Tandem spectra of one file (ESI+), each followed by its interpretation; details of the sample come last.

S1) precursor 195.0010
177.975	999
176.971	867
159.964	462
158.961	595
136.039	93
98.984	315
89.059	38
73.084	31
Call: The ion is CH10NO6P2+. What was isolated is the M+1 isotope of that ion. The spectrum may be mixed. Observed at 649 s. CE 40.

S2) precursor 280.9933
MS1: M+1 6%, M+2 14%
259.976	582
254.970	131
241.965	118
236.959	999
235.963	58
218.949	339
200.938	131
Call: Reads as inorganic or metal-containing ion. Estimated probability 0.80. Observed at 651 s. CE 40.

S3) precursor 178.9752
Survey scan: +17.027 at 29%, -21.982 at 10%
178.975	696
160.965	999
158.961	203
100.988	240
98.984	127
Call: Reads as inorganic or metal-containing ion. Estimated probability 0.80. Observed at 647 s. CE 40.

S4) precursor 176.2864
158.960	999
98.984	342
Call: Reads as inorganic or metal-containing ion. Estimated probability 0.80. The spectrum may be mixed. Observed at 655 s. CE 40.

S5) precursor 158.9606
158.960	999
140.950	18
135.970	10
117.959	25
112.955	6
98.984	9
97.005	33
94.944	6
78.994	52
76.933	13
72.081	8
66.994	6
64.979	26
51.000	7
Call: [M+H-H2O]+ of CH6O6P2, probably Medronic acid, O=P(O)(O)CP(=O)(O)O. Likely class: Organic phosphonic acids and derivatives. This ion alone may not settle the call. Estimated probability 0.72. Observed at 647 s. CE 40.
Annotated peaks: 112.955 = H3O3P2+; 140.950 = CH3O4P2+; 158.960 = CH5O5P2+ precursor

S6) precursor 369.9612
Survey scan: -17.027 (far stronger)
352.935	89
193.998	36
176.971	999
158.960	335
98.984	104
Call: Reads as inorganic or metal-containing ion. Estimated probability 0.80. Observed at 648 s. CE 40.

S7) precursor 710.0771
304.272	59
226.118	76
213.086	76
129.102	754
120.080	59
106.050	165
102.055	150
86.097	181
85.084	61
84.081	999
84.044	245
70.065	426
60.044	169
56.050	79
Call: Small ions: 129.102 C6H13N2O+, 120.080 C8H10N+, 106.050 C3H8NO3+, 102.055 C4H8NO2+, 86.097 C5H12N+, 84.081 C5H10N+, 84.044 C4H6NO+, 70.065 C4H8N+, 60.044 C2H6NO+, 56.050 C3H6N+. Often a marker: 86.097 (leucine or isoleucine immonium), 84.081 (lysine or pipecolate immonium), 84.044 (glutamate or glutamine fragment); isomers are possible. Formula: undetermined. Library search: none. Observed at 654 s. CE 40.

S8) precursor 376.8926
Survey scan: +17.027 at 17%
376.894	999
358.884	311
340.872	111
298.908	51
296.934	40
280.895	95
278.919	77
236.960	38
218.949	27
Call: Reads as inorganic or metal-containing ion. Estimated probability 0.80. Observed at 651 s. CE 40.

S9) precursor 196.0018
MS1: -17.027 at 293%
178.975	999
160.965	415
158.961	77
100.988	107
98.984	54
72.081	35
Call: Reads as inorganic or metal-containing ion. Estimated probability 0.80. Observed at 649 s. CE 40.

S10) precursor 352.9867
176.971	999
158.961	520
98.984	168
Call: Tentative formulas, best first: C8H11N4O6P2S+, score 0.38. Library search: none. The spectrum may be mixed. Observed at 653 s. CE 40.

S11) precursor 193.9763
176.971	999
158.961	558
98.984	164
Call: Reads as inorganic or metal-containing ion. Estimated probability 0.80. The spectrum may be mixed. Observed at 649 s. CE 40.

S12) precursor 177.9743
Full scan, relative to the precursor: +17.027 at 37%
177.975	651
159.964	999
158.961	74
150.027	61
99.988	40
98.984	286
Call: The ion is CH7O6P2+. What was isolated is the M+1 isotope of that ion. Observed at 648 s. CE 40.

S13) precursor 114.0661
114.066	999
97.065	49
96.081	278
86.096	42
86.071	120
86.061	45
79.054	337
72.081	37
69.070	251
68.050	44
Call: The ion is C4H8N3O+. This ion alone may not settle the call. The spectrum may be mixed. Observed at 653 s. CE 40.

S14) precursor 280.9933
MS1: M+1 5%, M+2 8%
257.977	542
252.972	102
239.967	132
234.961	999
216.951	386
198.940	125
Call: Reads as inorganic or metal-containing ion. Estimated probability 0.80. Observed at 647 s. CE 40.

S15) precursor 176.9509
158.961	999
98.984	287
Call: Reads as inorganic or metal-containing ion. Estimated probability 0.80. The spectrum may be mixed. Observed at 655 s. CE 40.

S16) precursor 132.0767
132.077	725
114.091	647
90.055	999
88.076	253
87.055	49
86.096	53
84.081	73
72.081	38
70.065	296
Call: [M+H]+ of C4H9N3O2, probably Creatine, CN(CC(=O)O)C(=N)N. The spectrum may be mixed. Observed at 655 s. CE 40.

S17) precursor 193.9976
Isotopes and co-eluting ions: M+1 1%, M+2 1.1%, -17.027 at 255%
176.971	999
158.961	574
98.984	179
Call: [M+NH4]+ of CH6O6P2, probably Medronic acid, O=P(O)(O)CP(=O)(O)O. Estimated probability 0.80. Observed at 649 s. CE 40.
Annotated peaks: 158.961 = CH5O5P2+; 176.971 = CH7O6P2+
Ranked candidates for CH6O6P2 [M+NH4]+: 80% Medronic acid, O=P(O)(O)CP(=O)(O)O; 20% none of these

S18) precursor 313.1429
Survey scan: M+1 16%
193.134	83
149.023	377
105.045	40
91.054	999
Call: [M+H]+ of C19H20O4; probably Benzyl butyl phthalate, CCCCOC(=O)c1ccccc1C(=O)OCc1ccccc1 or a near isomer. Likely class: Benzene and substituted derivatives. Estimated probability 0.86. Observed at 648 s. CE 40.
Annotated peaks: 91.054 = C7H7+; 149.023 = C8H5O3+
Ranked candidates for C19H20O4 [M+H]+: 86% Benzyl butyl phthalate, CCCCOC(=O)c1ccccc1C(=O)OCc1ccccc1; 14% none of these

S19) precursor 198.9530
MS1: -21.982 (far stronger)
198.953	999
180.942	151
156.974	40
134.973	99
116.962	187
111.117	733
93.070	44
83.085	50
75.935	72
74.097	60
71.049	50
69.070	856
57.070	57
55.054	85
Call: The ion is CH6NaO6P2+. Much of the strong signal is not assigned to this ion. Observed at 651 s. CE 40.

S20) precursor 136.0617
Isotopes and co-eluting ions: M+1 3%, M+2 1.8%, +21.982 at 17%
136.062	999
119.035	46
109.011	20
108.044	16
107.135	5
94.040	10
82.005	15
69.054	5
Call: The ion is C5H6N5+. Observed at 646 s. CE 40.

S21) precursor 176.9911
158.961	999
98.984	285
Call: Reads as inorganic or metal-containing ion. Estimated probability 0.80. The spectrum may be mixed. Observed at 648 s. CE 40.

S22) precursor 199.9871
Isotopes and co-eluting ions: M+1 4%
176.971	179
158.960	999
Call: Best ion formula, uncertain: C3H8NO5P2+. Estimated probability 0.74. Observed at 647 s. CE 40.
Annotated peaks: 158.960 = CH5O5P2+

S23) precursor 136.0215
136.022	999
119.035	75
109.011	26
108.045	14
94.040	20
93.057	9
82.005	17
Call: Best ion formula, uncertain: C7H6NS+. The spectrum may be mixed. Observed at 649 s. CE 40.

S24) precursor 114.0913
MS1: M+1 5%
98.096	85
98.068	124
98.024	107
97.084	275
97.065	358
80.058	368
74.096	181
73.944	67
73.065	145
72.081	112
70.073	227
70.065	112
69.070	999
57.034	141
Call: Likely formula C6H11NO ([M+H]+, ion C6H12NO+). Estimated probability 0.85. Observed at 646 s. CE 40.
Annotated peaks: 57.034 = C3H5O+; 69.070 = C5H9+; 70.065 = C4H8N+; 72.081 = C4H10N+; 73.065 = C4H9O+; 97.065 = C6H9O+

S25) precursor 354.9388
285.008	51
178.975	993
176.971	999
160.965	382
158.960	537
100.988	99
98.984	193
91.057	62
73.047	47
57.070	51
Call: Reads as inorganic or metal-containing ion. Estimated probability 0.80. Observed at 648 s. CE 40.

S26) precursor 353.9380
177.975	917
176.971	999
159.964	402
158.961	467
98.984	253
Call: Reads as inorganic or metal-containing ion. Estimated probability 0.80. Observed at 648 s. CE 40.

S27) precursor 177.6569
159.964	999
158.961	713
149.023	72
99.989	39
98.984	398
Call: Reads as inorganic or metal-containing ion. Estimated probability 0.80. The spectrum may be mixed. Observed at 652 s. CE 40.

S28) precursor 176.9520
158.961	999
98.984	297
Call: Reads as inorganic or metal-containing ion. Estimated probability 0.80. The spectrum may be mixed. Observed at 648 s. CE 40.

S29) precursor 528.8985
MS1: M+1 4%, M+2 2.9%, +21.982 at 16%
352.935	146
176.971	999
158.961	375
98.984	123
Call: Reads as inorganic or metal-containing ion. Estimated probability 0.80. Observed at 647 s. CE 40.

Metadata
Mass spectrometer: Thermo Q Exactive HF-X Orbitrap
Study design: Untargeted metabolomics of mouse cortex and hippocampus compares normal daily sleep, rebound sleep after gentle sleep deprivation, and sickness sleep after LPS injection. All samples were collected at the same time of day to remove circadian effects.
Sample metadata: run type: pooled QC; method: data-dependent MS/MS, positive mode; chromatography: HILIC; SeQuant ZIC- pHILIC (150 x 2.1mm,5um); material: Brain
Project: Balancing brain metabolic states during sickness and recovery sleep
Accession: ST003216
